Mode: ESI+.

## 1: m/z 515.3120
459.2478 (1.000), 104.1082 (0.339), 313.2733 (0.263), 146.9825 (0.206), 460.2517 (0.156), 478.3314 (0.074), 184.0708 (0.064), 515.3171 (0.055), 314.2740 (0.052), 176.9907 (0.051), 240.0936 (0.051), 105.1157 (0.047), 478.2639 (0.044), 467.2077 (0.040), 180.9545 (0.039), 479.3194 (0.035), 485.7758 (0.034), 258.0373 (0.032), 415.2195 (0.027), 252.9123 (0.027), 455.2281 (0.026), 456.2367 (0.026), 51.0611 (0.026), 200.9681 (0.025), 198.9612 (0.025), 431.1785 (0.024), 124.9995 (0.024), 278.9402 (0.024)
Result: Mass differences fit C4H8 to 459.2478. Fragments with one fitting formula: 104.1082 C5H14NO+. Possible markers: 104.1082 (choline). Formula: undetermined. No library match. Retention time: 9.2 min.

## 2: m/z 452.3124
280.2994 (1.000) C19H38N+, 298.3077 (0.224), 281.2983 (0.170), 452.3145 (0.150) C22H47NO6P+ (precursor), 378.2762 (0.138) C19H41NO4P+, 355.2173 (0.135), 295.1904 (0.117), 319.1904 (0.103), 434.3027 (0.090) C22H45NO5P+, 108.0887 (0.083), 318.1643 (0.082), 299.3176 (0.077), 182.0222 (0.076), 96.0860 (0.074), 155.0705 (0.071) C8H11O3+, 278.9123 (0.070), 139.1157 (0.069), 281.2009 (0.068), 317.1971 (0.068), 324.1416 (0.068), 282.2792 (0.066) C18H36NO+, 308.1955 (0.066), 135.1125 (0.065), 174.1130 (0.065) C8H16NO3+, 98.9854 (0.064) H4O4P+, 223.2519 (0.063), 289.1224 (0.063), 112.0024 (0.062) C4H2NO3+
Result: Best ion formula, uncertain: C22H47NO6P+. Estimated probability 0.76. Retention time: 9.7 min.

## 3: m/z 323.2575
163.1479 (1.000), 121.1004 (0.813), 149.1315 (0.774), 107.0859 (0.628) C8H11+, 265.2545 (0.621) C18H33O+, 247.2406 (0.535), 323.2547 (0.513) C18H36NaO3+ (precursor), 135.1171 (0.501) C10H15+, 177.1641 (0.379), 191.1823 (0.328), 167.1409 (0.326) C9H20NaO+, 139.1128 (0.316) C9H15O+, 125.0949 (0.312), 109.1022 (0.309) C8H13+, 97.0668 (0.292) C6H9O+, 95.0864 (0.290) C7H11+, 181.1543 (0.283), 91.0545 (0.270) C7H7+, 111.1199 (0.254), 153.1294 (0.251) C10H17O+, 123.1136 (0.248), 195.1760 (0.233) C13H23O+, 97.1025 (0.206) C7H13+, 111.0812 (0.191) C7H11O+, 185.1542 (0.176) C11H21O2+, 149.0289 (0.166), 199.2081 (0.165) C13H27O+, 205.1914 (0.160)
Result: Best ion formula, uncertain: C18H36NaO3+. Estimated probability 0.75. Retention time: 10.3 min.
Ranked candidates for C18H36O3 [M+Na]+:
18-hydroxyoctadecanoic acid, O=C(O)CCCCCCCCCCCCCCCCCO 24%
10(S)-Hydroxyoctadecanoic acid, CCCCCCCCC(O)CCCCCCCCC(=O)O 11%
9-hydroxy-octadecanoate, CCCCCCCCCC(O)CCCCCCCC(=O)O 4%
11-Hydroxystearic acid, CCCCCCCC(O)CCCCCCCCCC(=O)O 4%
not listed 57%

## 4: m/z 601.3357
341.3033 (1.000) C21H41O3+, 342.3062 (0.223), 155.0101 (0.187) C3H8O5P+, 301.1396 (0.156), 319.2222 (0.069), 133.0854 (0.065) C6H13O3+, 98.9850 (0.062) H4O4P+, 335.0715 (0.041) C9H20O11P+, 320.2328 (0.039), 261.0312 (0.038), 327.2321 (0.036), 283.2624 (0.036), 173.0195 (0.035), 156.0183 (0.034), 321.2367 (0.034), 302.1448 (0.033), 163.0654 (0.032), 111.1191 (0.029), 109.0298 (0.029), 183.1151 (0.028), 335.1019 (0.027), 415.2524 (0.027), 339.2815 (0.026), 343.3121 (0.026), 267.2638 (0.025), 247.2426 (0.025), 565.2996 (0.023), 421.2691 (0.023)
Result: Likely the lipid LPI 18:0 (C27H53O12P, [M+H]+). Estimated probability 0.73. Retention time: 10.2 min.

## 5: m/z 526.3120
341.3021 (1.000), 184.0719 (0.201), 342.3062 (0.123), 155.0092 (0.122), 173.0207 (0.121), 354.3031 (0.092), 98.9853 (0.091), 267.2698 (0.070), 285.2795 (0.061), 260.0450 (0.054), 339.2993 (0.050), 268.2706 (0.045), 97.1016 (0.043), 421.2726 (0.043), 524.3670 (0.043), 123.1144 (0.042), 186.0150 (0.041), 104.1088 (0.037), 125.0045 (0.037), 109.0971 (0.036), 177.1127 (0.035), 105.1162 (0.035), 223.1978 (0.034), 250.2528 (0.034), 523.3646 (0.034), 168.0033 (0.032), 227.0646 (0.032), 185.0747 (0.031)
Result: Composition C24H49NO9P+; not identified further. Retention time: 10.6 min.

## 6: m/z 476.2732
433.2304 (1.000) C19H39NaO7P+, 313.2704 (0.281), 195.0029 (0.271) C3H9NaO6P+, 434.2315 (0.262), 415.2199 (0.169) C19H37NaO6P+, 120.9668 (0.140), 165.0918 (0.139) C10H13O2+, 149.0975 (0.135) C10H13O+, 337.2706 (0.133) C19H38NaO3+, 205.1207 (0.111), 449.2013 (0.104), 353.2662 (0.091) C19H38NaO4+, 289.1627 (0.085), 179.0654 (0.082), 416.2444 (0.081), 206.9580 (0.077), 436.2523 (0.077), 235.9976 (0.076), 241.1833 (0.076), 97.0998 (0.074) C7H13+, 170.0089 (0.073), 201.1571 (0.073), 290.9874 (0.073), 69.9373 (0.072), 103.0707 (0.072), 136.9332 (0.072), 173.1359 (0.072), 397.1237 (0.072)
Result: A weak lead: LPE 16:0, C21H44NO7P, [M+Na]+. Estimated probability 0.53. Retention time: 9.1 min.

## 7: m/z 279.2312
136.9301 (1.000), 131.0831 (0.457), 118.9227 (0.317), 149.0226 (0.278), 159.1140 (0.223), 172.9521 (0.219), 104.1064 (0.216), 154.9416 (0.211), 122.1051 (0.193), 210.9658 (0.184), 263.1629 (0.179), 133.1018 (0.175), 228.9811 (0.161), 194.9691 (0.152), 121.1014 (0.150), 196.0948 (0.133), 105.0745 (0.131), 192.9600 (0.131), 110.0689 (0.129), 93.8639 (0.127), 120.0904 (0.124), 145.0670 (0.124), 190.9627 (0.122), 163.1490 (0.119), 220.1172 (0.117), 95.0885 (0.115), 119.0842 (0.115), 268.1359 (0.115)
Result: Composition C18H31O2+; not identified further. A better scan would help confirm this. Some main peaks are unassigned, so the spectrum may be mixed. Retention time: 9.4 min.

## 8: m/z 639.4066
639.4064 (1.000) C33H60NaO10+ (precursor), 363.2118 (0.290) C19H32NaO5+, 341.2051 (0.047), 144.0749 (0.042), 136.0843 (0.040), 525.2811 (0.036), 156.0737 (0.031), 327.2277 (0.030) C20H32NaO2+, 319.1359 (0.029), 554.2991 (0.029), 526.1274 (0.028), 163.9574 (0.027), 107.0885 (0.027), 359.1492 (0.027), 336.0984 (0.027), 174.0811 (0.026), 364.2161 (0.026), 596.0820 (0.025), 238.9502 (0.024), 154.0481 (0.024), 321.1382 (0.024) C17H21O6+, 345.3147 (0.024), 350.8165 (0.024), 352.1754 (0.024), 459.1381 (0.024), 128.1098 (0.023), 137.8546 (0.023), 142.0543 (0.023)
Result: [M+Na]+ of C33H60O10; best candidate, uncertain: Nonoxynol-9, CCCCCCCCCc1ccc(OCCOCCOCCOCCOCCOCCOCCOCCOCCO)cc1. Another ion of the same compound would help confirm this. Estimated probability 0.54. Retention time: 10.1 min.

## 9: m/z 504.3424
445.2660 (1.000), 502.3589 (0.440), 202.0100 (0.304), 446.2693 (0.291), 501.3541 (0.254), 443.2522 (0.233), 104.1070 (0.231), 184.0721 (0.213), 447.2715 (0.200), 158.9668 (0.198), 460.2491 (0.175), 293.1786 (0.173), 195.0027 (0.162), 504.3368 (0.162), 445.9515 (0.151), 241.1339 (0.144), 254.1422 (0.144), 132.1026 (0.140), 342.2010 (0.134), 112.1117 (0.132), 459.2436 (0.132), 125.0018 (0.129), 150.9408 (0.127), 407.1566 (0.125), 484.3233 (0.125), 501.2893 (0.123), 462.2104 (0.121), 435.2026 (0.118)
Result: Composition C26H51NO6P+; not identified further. Another ion of the same compound would help confirm this. Some main peaks are unassigned, so the spectrum may be mixed. Retention time: 9.4 min.

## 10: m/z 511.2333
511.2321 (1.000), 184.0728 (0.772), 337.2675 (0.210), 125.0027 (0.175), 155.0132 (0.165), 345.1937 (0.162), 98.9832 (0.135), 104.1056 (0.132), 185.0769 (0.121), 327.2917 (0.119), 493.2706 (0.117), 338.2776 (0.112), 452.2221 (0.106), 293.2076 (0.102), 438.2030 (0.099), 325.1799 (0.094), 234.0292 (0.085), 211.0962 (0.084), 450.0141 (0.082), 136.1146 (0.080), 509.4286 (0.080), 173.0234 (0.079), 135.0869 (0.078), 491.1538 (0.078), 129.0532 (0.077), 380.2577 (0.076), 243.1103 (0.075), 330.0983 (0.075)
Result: Fragments with one fitting formula: 104.1056 C5H14NO+. Possible markers: 104.1056 (choline). Formula: undetermined. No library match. Retention time: 9.5 min.

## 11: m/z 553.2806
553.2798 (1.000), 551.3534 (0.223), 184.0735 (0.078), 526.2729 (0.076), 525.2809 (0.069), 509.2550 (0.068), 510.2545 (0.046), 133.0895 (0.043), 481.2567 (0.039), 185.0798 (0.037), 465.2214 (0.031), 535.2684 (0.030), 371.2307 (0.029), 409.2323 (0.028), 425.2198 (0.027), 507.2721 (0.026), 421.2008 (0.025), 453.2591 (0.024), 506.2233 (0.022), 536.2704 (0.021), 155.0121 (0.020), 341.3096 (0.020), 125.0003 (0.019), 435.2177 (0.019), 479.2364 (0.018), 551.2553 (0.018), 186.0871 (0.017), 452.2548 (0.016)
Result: Mass differences fit H2O to 535.2684, HCN to 526.2729. Formula: undetermined. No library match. Retention time: 10.2 min.

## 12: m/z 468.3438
155.0105 (1.000) C3H8O5P+, 98.9849 (0.319) H4O4P+, 177.1105 (0.110), 133.0873 (0.104), 294.3160 (0.104) C20H40N+, 173.0198 (0.103) C3H10O6P+, 283.1755 (0.098), 295.3189 (0.090), 156.0154 (0.078), 312.3217 (0.060), 184.0725 (0.051) C5H15NO4P+, 392.2900 (0.050) C20H43NO4P+, 447.2144 (0.050), 193.9216 (0.048), 250.1651 (0.046), 316.9596 (0.046), 229.9962 (0.044), 393.2885 (0.043), 177.1580 (0.043), 239.1469 (0.043), 384.3619 (0.043), 223.1299 (0.042), 284.0611 (0.042), 158.0359 (0.041), 276.0941 (0.041), 393.7599 (0.041), 409.0479 (0.041), 284.1650 (0.041) C11H27NO5P+
Result: Best ion formula, uncertain: C23H51NO6P+. Estimated probability 0.52. Retention time: 10.3 min.

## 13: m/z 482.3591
184.0732 (1.000) C5H15NO4P+, 104.1075 (0.708) C5H14NO+, 480.3445 (0.483), 125.0004 (0.425) C2H6O4P+, 482.3575 (0.347) C24H53NO6P+ (precursor), 181.0250 (0.235) C5H10O5P+, 166.0628 (0.170) C5H13NO3P+, 240.0993 (0.144) C8H19NO5P+, 339.2887 (0.076) C21H39O3+, 185.0753 (0.071), 105.1110 (0.069), 155.0109 (0.054) C3H8O5P+, 241.0988 (0.052) C12H18O3P+, 308.2918 (0.039), 98.9866 (0.039), 126.0018 (0.037), 182.0293 (0.037), 186.0753 (0.033), 340.2933 (0.028), 97.1017 (0.026), 86.0999 (0.026), 167.9779 (0.026), 462.3385 (0.024), 325.1620 (0.023), 315.2314 (0.022), 310.2632 (0.022), 309.2962 (0.021), 129.0566 (0.021)
Result: Likely the lipid LPC O-16:0 (C24H52NO6P, [M+H]+). Estimated probability 0.74. Retention time: 9.4 min.

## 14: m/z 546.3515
487.2775 (1.000) C23H45NaO7P+, 341.3019 (0.448), 488.2823 (0.345), 146.9822 (0.343) C2H5NaO4P+, 461.2627 (0.338) C21H43NaO7P+, 104.1085 (0.328) C5H14NO+, 546.3500 (0.281) C26H54NNaO7P+ (precursor), 184.0748 (0.195), 291.2358 (0.169) C19H31O2+, 207.9992 (0.143), 443.2557 (0.128) C21H41NaO6P+, 247.2052 (0.122), 292.2382 (0.113), 121.0631 (0.108) C6H10NaO+, 120.9656 (0.104), 477.2332 (0.104), 165.0916 (0.102) C10H13O2+, 133.0865 (0.097), 177.1113 (0.091), 444.2516 (0.087) C20H40NNaO6P+, 341.2385 (0.083), 163.1080 (0.081) C9H16NaO+, 489.2935 (0.080) C23H47NaO7P+, 478.2361 (0.079), 195.0047 (0.078), 495.2337 (0.076), 459.2106 (0.074), 267.1180 (0.073)
Result: A weak lead: LPC 18:0 or its isomer PC O-18:0, C26H54NO7P, [M+Na]+. Estimated probability 0.58. Retention time: 10.2 min.

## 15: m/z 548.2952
487.2799 (1.000) C23H45NaO7P+, 341.3057 (0.805) C21H41O3+, 184.0720 (0.534), 461.2579 (0.525), 104.1081 (0.487) C5H14NO+, 462.2628 (0.389), 548.2996 (0.358) C24H48NNaO9P+ (precursor), 488.2787 (0.340), 165.0911 (0.338), 247.2060 (0.289), 146.9844 (0.273) C4H4O4P+, 177.1128 (0.257) C8H17O4+, 342.3043 (0.242) C20H40NO3+, 323.2554 (0.238), 546.3546 (0.236), 489.2805 (0.216), 509.2577 (0.214), 291.2292 (0.208) C17H32NaO2+, 207.9954 (0.193), 120.9657 (0.185), 193.1252 (0.171) C12H17O2+, 335.2574 (0.171), 433.2019 (0.169), 166.9875 (0.167), 197.0509 (0.157), 269.1853 (0.157), 136.9298 (0.155), 161.1395 (0.155)
Result: Likely the lipid LPS 18:0 (C24H48NO9P, [M+Na]+). Another ion of the same compound would help confirm this. Estimated probability 0.70. Retention time: 10.2 min.

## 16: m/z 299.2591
141.1275 (1.000) C9H17O+, 123.1170 (0.434) C9H15+, 109.1015 (0.288) C8H13+, 95.0868 (0.280) C7H11+, 147.1181 (0.276) C11H15+, 107.0862 (0.225) C8H11+, 169.1584 (0.224) C11H21O+, 133.1016 (0.211) C10H13+, 245.2264 (0.207) C18H29+, 161.1328 (0.200) C12H17+, 253.2496 (0.200), 105.0716 (0.188) C8H9+, 235.2413 (0.168) C17H31+, 163.1470 (0.127) C12H19+, 137.1322 (0.126) C10H17+, 121.1010 (0.124) C9H13+, 119.0851 (0.115) C9H11+, 165.1247 (0.103), 149.1312 (0.103) C11H17+, 135.1178 (0.100) C10H15+, 148.1204 (0.096), 175.1483 (0.095), 183.1731 (0.091) C12H23O+, 97.1025 (0.086) C7H13+, 142.1313 (0.083), 165.1619 (0.078), 189.1665 (0.078), 181.1596 (0.073) C12H21O+
Result: [M+H]+ of C18H34O3; best candidate, uncertain: 10-Oxooctadecanoic acid, CCCCCCCCC(=O)CCCCCCCCC(=O)O. A better scan would help confirm this. Estimated probability 0.57. Retention time: 10.7 min.
Ranked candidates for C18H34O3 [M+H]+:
10-Oxooctadecanoic acid, CCCCCCCCC(=O)CCCCCCCCC(=O)O 57%
FA 18:1+1O, CCCCCCCCC1OC1CCCCCCCC(=O)O 3%
not listed 40%

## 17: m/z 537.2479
537.2480 (1.000) C32H33N4O4+ (precursor), 478.2325 (0.087), 464.2191 (0.034) C31H30NO3+, 419.2212 (0.025), 479.2395 (0.024) C31H31N2O3+, 534.2996 (0.020), 405.2023 (0.016) C28H25N2O+, 477.2269 (0.012) C30H29N4O2+, 465.2178 (0.012) C30H29N2O3+, 519.2324 (0.011), 520.2451 (0.009), 480.2325 (0.008) C30H30N3O3+, 323.2573 (0.008), 239.0484 (0.008), 463.2071 (0.007) C30H27N2O3+, 461.7270 (0.007), 419.2817 (0.007), 184.0754 (0.007) C12H10NO+, 522.2583 (0.007), 324.1158 (0.007) C21H14N3O+, 424.0655 (0.006), 449.0022 (0.006), 310.1310 (0.006), 533.7888 (0.006), 535.2990 (0.006), 341.2928 (0.006), 386.4727 (0.006), 135.0821 (0.006) C9H11O+
Result: C32H33N4O4+; most likely C32H32N4O4 as [M+H]+. No structure assigned. A better scan would help confirm this. Estimated probability 0.87. Retention time: 10.5 min.
Ranked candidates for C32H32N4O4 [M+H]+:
CCC1=C(C)C2=CC3=NC(=CC4=NC(=CC5=NC(=CC1=N2)C(C)=C5)C(C)=C4CCC(=O)O)C(CCC(=O)O)=C3C 11%
CCC1=C(C)C2=NC1=CC1=NC(=CC3=NC(=CC4=NC(=C2)C(C)=C4C(=O)O)C(CCC(=O)O)=C3C)C(C)=C1CC 3%
CC1=C(C)C2=NC1=CC1=NC(=CC3=NC(=CC4=NC(=C2)C(C)=C4C)C(C)=C3CCC(=O)O)C(CCC(=O)O)=C1C (in silico) 3%
not listed 83%

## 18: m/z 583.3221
155.0101 (1.000) C3H8O5P+, 341.3087 (0.396) C21H41O3+, 301.1394 (0.368), 133.0876 (0.253) C6H13O3+, 109.0320 (0.168), 342.3071 (0.168), 98.9878 (0.156), 477.2346 (0.145), 267.2693 (0.132) C18H35O+, 495.2354 (0.125) C22H40O10P+, 211.1453 (0.119) C9H24O3P+, 569.3244 (0.119), 177.1097 (0.117), 421.2641 (0.113) C24H37O6+, 551.2621 (0.105), 302.1439 (0.099), 565.3140 (0.097) C27H50O10P+, 381.7709 (0.096), 107.0865 (0.090) C8H11+, 184.0740 (0.089), 99.0505 (0.083), 340.9007 (0.083), 478.2008 (0.083), 241.1987 (0.082) C18H25+, 357.2325 (0.082) C19H33O6+, 211.0904 (0.081), 537.2484 (0.079), 175.8587 (0.078)
Result: A weak lead: LPI 18:0, C27H53O12P, [M+H-H2O]+. Another ion of the same compound would help confirm this. Estimated probability 0.53. Retention time: 10.2 min.

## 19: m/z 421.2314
146.9833 (1.000), 321.1438 (0.527) C12H27NaO6P+, 421.2309 (0.445) C18H39NaO7P+ (precursor), 419.2769 (0.216), 184.0703 (0.212), 264.8881 (0.212), 221.0540 (0.194), 419.1831 (0.184), 203.0447 (0.182) C6H13NaO4P+, 322.1419 (0.167), 205.0721 (0.159), 197.0203 (0.139), 138.0673 (0.137), 171.0394 (0.137), 137.0252 (0.135) C7H5O3+, 327.1832 (0.135), 343.0914 (0.135), 363.1478 (0.135), 313.2126 (0.131) C14H34O5P+, 54.0567 (0.129), 139.0898 (0.129), 317.2358 (0.129), 119.0801 (0.125), 146.0289 (0.125), 135.9941 (0.122), 226.1389 (0.122), 218.0727 (0.120), 187.0280 (0.118)
Result: [M+Na]+ of C18H39O7P; best candidate, uncertain: Tri(butoxyethyl)phosphate, CCCCOCCOP(=O)(OCCOCCCC)OCCOCCCC. Class: Organic phosphoric acids and derivatives. Estimated probability 0.58. Retention time: 9.6 min.
Ranked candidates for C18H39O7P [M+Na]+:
Tri(butoxyethyl)phosphate, CCCCOCCOP(=O)(OCCOCCCC)OCCOCCCC 64%
not listed 36%

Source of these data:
Source: Homo sapiens
Mass spectrometer: maXis
Study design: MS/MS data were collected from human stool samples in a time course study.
Material: stool
Method: maXis instrument, MS/MS
Data set: Human Stool Study from Human Stool
Tags: Human, Time Course, Stool
Accession: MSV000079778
